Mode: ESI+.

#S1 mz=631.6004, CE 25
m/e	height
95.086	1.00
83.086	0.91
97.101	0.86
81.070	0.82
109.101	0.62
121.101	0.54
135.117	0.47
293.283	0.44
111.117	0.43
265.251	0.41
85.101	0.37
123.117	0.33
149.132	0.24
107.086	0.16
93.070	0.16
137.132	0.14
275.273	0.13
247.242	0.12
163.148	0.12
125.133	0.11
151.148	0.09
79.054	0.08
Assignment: Tentative formulas, best first: C42H79O3+, score 0.82. The first would be C42H78O3 as [M+H]+. If C42H79O3+: main product ions: 275.273 C20H35+, 247.242 C18H31+, 163.148 C12H19+, 151.148 C11H19+, 149.132 C11H17+, 137.132 C10H17+, 135.117 C10H15+, 125.133 C9H17+, 123.117 C9H15+, 121.101 C9H13+, 111.117 C8H15+, 109.101 C8H13+, 107.086 C8H11+, 97.101 C7H13+, 95.086 C7H11+, 93.070 C7H9+, 85.101 C6H13+, 83.086 C6H11+, 81.070 C6H9+, 79.054 C6H7+. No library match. The spectrum may be mixed. tR 1100 s.

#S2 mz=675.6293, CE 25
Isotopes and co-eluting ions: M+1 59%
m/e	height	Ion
675.626	1.00	precursor
95.086	0.16	C7H11+
81.070	0.12	C6H9+
97.101	0.12	C7H13+
83.086	0.12	C6H11+
109.101	0.11	C8H13+
85.102	0.06	C6H13+
111.117	0.06	C8H15+
123.117	0.06	C9H15+
363.361	0.04
137.132	0.03	C10H17+
121.101	0.03	C9H13+
135.117	0.03	C10H15+
239.236	0.02	C16H31O+
349.346	0.02	C24H45O+
125.132	0.02	C9H17+
151.148	0.02	C11H19+
149.132	0.02	C11H17+
265.252	0.01	C18H33O+
165.163	0.01	C12H21+
345.351	0.01	C25H45+
107.086	0.01	C8H11+
Assignment: Ion formula probably C44H83O4+. tR 1101 s.

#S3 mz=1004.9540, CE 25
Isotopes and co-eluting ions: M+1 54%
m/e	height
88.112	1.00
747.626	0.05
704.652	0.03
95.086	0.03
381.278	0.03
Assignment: Ion formula probably C64H126NO6+. tR 1100 s.

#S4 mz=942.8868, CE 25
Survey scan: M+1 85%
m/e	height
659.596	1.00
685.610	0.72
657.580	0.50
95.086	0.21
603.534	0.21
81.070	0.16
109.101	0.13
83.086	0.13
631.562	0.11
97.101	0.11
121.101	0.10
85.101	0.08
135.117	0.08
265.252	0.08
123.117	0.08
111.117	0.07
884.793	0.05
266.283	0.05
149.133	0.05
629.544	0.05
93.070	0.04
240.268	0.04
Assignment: Fragments with one fitting formula: 135.117 C10H15+, 123.117 C9H15+, 121.101 C9H13+, 111.117 C8H15+, 109.101 C8H13+, 97.101 C7H13+, 95.086 C7H11+, 85.101 C6H13+, 83.086 C6H11+, 81.070 C6H9+. No confident formula. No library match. tR 1101 s.

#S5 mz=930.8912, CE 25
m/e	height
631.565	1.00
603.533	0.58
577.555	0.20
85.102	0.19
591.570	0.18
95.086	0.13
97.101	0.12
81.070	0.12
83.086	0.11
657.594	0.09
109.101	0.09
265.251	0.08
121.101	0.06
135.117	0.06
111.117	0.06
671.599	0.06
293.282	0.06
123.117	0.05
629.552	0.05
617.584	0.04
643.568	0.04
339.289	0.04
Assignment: Fragments with one fitting formula: 135.117 C10H15+, 123.117 C9H15+, 121.101 C9H13+, 111.117 C8H15+, 109.101 C8H13+, 97.101 C7H13+, 95.086 C7H11+, 85.102 C6H13+, 83.086 C6H11+, 81.070 C6H9+. No confident formula. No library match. The spectrum may be mixed. tR 1100 s.

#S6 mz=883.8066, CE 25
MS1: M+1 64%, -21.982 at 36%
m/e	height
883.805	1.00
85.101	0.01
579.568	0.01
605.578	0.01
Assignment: Ion formula probably C56H108NaO5+. Another ion of the same compound would help confirm this. tR 1098 s.

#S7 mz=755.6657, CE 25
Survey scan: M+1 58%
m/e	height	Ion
755.665	1.00	precursor
387.322	0.30	C24H44NaO2+
369.351	0.03	C27H45+
161.132	0.01	C12H17+
Assignment: Tentatively the lipid CE 24:2 (C51H88O2, [M+Na]+). tR 1103 s.

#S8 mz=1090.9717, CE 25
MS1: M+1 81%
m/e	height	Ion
791.690	1.00	C53H91O4+
95.086	0.36	C7H11+
81.070	0.35	C6H9+
603.534	0.35	C39H71O4+
577.518	0.33
109.101	0.26	C8H13+
121.101	0.23	C9H13+
715.658	0.23	C47H87O4+
605.548	0.22
83.086	0.22	C6H11+
679.565	0.20	C45H75O4+
817.703	0.20
135.116	0.17	C10H15+
97.101	0.16	C7H13+
265.253	0.16	C18H33O+
763.658	0.14	C51H87O4+
687.628	0.13	C45H83O4+
131.085	0.13	C10H11+
93.070	0.12	C7H9+
123.116	0.11	C9H15+
107.086	0.11	C8H11+
339.289	0.10	C21H39O3+
Assignment: Ion C71H128NO6+, likely [M+NH4]+ of C71H124O6; structure open. tR 1100 s.

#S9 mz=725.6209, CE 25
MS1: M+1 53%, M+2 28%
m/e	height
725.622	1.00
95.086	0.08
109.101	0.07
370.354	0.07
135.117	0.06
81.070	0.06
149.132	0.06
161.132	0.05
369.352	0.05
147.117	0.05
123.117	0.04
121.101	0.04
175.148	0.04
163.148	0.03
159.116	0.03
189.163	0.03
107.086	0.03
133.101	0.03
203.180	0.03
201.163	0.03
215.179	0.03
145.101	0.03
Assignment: Fragments with one fitting formula: 163.148 C12H19+, 161.132 C12H17+, 159.116 C12H15+, 149.132 C11H17+, 147.117 C11H15+, 145.101 C11H13+, 135.117 C10H15+, 133.101 C10H13+, 123.117 C9H15+, 121.101 C9H13+, 109.101 C8H13+, 107.086 C8H11+, 95.086 C7H11+, 81.070 C6H9+. No confident formula. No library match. tR 1101 s.

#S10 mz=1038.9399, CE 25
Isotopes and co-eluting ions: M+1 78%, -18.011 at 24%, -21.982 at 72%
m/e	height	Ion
739.658	1.00
715.658	0.65	C47H87O4+
687.627	0.58	C45H83O4+
95.086	0.51	C7H11+
655.565	0.51	C43H75O4+
627.533	0.50
689.643	0.48	C45H85O4+
81.070	0.46	C6H9+
109.101	0.35	C8H13+
653.549	0.28	C43H73O4+
83.086	0.28	C6H11+
97.101	0.27	C7H13+
121.101	0.26	C9H13+
135.117	0.25	C10H15+
339.289	0.24	C21H39O3+
765.673	0.22
980.868	0.22
713.643	0.21	C47H85O4+
123.117	0.20	C9H15+
661.611	0.19	C43H81O4+
107.086	0.15	C8H11+
265.252	0.15
Assignment: Ion formula probably C67H124NO6+. Class: Glycerolipids. tR 1102 s.

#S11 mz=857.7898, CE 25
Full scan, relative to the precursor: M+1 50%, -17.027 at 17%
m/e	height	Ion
857.790	1.00	precursor
85.102	0.01	C6H13+
579.572	0.01	C38H75O3+
601.544	0.01
Assignment: Ion formula probably C54H106NaO5+. tR 1101 s.

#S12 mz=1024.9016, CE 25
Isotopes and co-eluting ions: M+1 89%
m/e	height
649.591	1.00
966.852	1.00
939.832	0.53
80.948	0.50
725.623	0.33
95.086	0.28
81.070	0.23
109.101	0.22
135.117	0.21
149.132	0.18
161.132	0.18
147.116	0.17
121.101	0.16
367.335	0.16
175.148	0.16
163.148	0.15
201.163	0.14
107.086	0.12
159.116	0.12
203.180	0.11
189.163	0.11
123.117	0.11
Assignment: Fragments with one fitting formula: 161.132 C12H17+, 149.132 C11H17+, 147.116 C11H15+, 135.117 C10H15+, 123.117 C9H15+, 121.101 C9H13+, 109.101 C8H13+, 107.086 C8H11+, 95.086 C7H11+, 81.070 C6H9+. No confident formula. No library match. tR 1099 s.

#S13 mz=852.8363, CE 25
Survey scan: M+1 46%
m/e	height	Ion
579.572	1.00	C38H75O3+
85.102	0.37	C6H13+
565.556	0.34	C37H73O3+
551.503	0.27
369.350	0.16
578.521	0.13
95.086	0.10	C7H11+
552.506	0.08
109.101	0.08	C8H13+
99.117	0.07	C7H15+
553.510	0.07
81.070	0.07	C6H9+
83.086	0.06	C6H11+
239.236	0.06
97.101	0.06	C7H13+
537.523	0.06	C35H69O3+
123.117	0.05	C9H15+
593.558	0.05
113.132	0.04	C8H17+
577.514	0.04
141.163	0.03
Assignment: Ion C54H110NO5+, likely [M+NH4]+ of C54H106O5; structure open. tR 1099 s.

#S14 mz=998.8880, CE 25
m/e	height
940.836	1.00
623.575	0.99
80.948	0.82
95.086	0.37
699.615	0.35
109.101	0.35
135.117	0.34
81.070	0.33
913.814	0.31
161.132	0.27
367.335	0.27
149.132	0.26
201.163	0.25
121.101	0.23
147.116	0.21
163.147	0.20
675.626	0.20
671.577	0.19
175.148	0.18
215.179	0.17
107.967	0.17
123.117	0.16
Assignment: Fragments with one fitting formula: 161.132 C12H17+, 149.132 C11H17+, 147.116 C11H15+, 135.117 C10H15+, 123.117 C9H15+, 121.101 C9H13+, 109.101 C8H13+, 95.086 C7H11+, 81.070 C6H9+. No confident formula. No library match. tR 1100 s.

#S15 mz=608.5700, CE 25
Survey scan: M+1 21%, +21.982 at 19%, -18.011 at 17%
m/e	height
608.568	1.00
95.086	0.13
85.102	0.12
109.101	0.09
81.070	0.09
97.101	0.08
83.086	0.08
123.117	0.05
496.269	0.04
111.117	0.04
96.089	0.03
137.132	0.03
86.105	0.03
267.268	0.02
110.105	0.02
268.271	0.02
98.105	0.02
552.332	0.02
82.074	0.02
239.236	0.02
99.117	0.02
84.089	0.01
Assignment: Ion formula probably C39H75O4+. tR 1099 s.

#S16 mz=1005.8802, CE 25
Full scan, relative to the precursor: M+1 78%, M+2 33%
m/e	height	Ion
1005.879	1.00	precursor
723.624	0.06	C46H84NaO4+
701.643	0.03
625.515	0.03	C39H70NaO4+
603.534	0.02
611.501	0.01	C38H68NaO4+
709.609	0.01	C45H82NaO4+
639.531	0.01	C40H72NaO4+
95.086	0.01	C7H11+
737.639	0.01
81.070	0.01	C6H9+
83.086	0.01	C6H11+
617.548	0.01	C38H74NaO4+
88.112	0.01
97.102	0.01	C7H13+
589.515	0.01
109.101	0.01	C8H13+
265.251	0.01	C16H34NaO+
687.626	0.01	C43H84NaO4+
695.595	0.01
Assignment: Ion formula probably C64H118NaO6+. tR 1102 s.

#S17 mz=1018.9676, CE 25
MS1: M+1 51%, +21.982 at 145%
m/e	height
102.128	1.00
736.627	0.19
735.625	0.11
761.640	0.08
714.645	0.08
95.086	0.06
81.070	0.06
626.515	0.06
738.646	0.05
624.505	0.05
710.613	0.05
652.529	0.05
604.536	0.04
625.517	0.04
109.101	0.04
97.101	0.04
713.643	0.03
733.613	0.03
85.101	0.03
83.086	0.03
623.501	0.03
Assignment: Fragments with one fitting formula: 102.128 C6H16N+, 95.086 C7H11+, 81.070 C6H9+. No confident formula. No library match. tR 1099 s.

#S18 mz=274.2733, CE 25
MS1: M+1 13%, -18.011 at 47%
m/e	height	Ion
274.274	1.00	precursor
256.263	0.01	C16H34NO+
106.086	0.01	C4H12NO2+
147.117	0.01
148.120	0.01
161.132	0.01
88.076	0.01	C4H10NO+
162.136	0.01
Assignment: Tentatively Lauryldiethanolamine, CCCCCCCCCCCCN(CCO)CCO or a related isomer (C16H35NO2, [M+H]+). tR 1102 s.
Chance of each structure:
Lauryldiethanolamine, CCCCCCCCCCCCN(CCO)CCO as [M+H]+ 0.63
Palmitic acid, CCCCCCCCCCCCCCCC(=O)O as [M+NH4]+ 0.10
not listed 0.27

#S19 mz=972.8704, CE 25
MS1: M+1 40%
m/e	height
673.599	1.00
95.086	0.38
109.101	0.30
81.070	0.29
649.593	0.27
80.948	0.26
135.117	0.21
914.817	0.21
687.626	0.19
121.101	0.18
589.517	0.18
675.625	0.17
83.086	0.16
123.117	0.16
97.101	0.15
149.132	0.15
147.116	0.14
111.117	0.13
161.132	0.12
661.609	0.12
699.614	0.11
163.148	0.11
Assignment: Fragments with one fitting formula: 163.148 C12H19+, 161.132 C12H17+, 149.132 C11H17+, 135.117 C10H15+, 123.117 C9H15+, 121.101 C9H13+, 111.117 C8H15+, 109.101 C8H13+, 97.101 C7H13+, 95.086 C7H11+, 83.086 C6H11+, 81.070 C6H9+. No confident formula. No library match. tR 1100 s.

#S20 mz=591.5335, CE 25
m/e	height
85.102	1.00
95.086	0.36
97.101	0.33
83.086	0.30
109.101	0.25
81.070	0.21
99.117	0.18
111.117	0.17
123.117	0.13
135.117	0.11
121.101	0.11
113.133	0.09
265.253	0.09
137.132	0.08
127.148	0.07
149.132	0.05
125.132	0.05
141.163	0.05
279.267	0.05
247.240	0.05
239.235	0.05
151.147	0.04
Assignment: Tentative formulas, best first: C38H71O4+, score 0.91. If C38H71O4+: peaks explained: 265.253 C18H33O+, 149.132 C11H17+, 141.163 C10H21+, 137.132 C10H17+, 135.117 C10H15+, 127.148 C9H19+, 125.132 C9H17+, 123.117 C9H15+, 121.101 C9H13+, 113.133 C8H17+, 111.117 C8H15+, 109.101 C8H13+, 99.117 C7H15+, 97.101 C7H13+, 95.086 C7H11+, 85.102 C6H13+, 83.086 C6H11+, 81.070 C6H9+. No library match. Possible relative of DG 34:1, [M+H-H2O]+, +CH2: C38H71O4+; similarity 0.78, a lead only. The spectrum may be mixed. tR 1101 s.

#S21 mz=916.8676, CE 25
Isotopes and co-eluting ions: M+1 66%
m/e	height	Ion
631.564	1.00
659.596	0.96	C43H79O4+
603.534	0.50	C39H71O4+
633.580	0.32	C41H77O4+
95.086	0.19	C7H11+
81.070	0.17	C6H9+
109.101	0.15	C8H13+
265.252	0.14	C18H33O+
83.086	0.14	C6H11+
97.101	0.11	C7H13+
121.101	0.11	C9H13+
135.116	0.09	C10H15+
111.117	0.08	C8H15+
575.504	0.08	C37H67O4+
268.300	0.07	C18H38N+
617.550	0.07	C40H73O4+
240.268	0.07	C16H34N+
123.117	0.07	C9H15+
293.283	0.07	C20H37O+
149.132	0.06	C11H17+
577.517	0.06
85.101	0.05	C6H13+
Assignment: Ion formula probably C59H114NO5+. tR 1102 s.

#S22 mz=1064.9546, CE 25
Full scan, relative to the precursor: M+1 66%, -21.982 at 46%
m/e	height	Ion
765.673	1.00
95.086	0.67	C7H11+
81.070	0.53	C6H9+
791.688	0.52
653.548	0.50
109.101	0.47	C8H13+
715.659	0.43	C47H87O4+
689.641	0.42
681.580	0.41	C45H77O4+
687.628	0.38	C45H83O4+
83.086	0.36	C6H11+
577.518	0.35
121.101	0.32	C9H13+
1006.881	0.31	C65H116NO6+
97.101	0.31	C7H13+
979.862	0.26
135.117	0.25	C10H15+
123.117	0.24	C9H15+
763.658	0.24	C51H87O4+
605.550	0.20	C39H73O4+
85.101	0.19	C6H13+
131.085	0.18	C10H11+
Assignment: Ion formula C69H126NO6+; adduct and structure open. tR 1101 s.

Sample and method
Organism: Homo sapiens
Instrument: ABI Sciex 6600 TripleTOF
Study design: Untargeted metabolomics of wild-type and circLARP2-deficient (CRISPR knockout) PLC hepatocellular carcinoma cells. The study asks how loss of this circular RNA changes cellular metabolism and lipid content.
Genotype: wild type
Material: Cultured cells
Strain: PLC/PRF/5 (PLC) hepatocellular carcinoma cell line
Sample: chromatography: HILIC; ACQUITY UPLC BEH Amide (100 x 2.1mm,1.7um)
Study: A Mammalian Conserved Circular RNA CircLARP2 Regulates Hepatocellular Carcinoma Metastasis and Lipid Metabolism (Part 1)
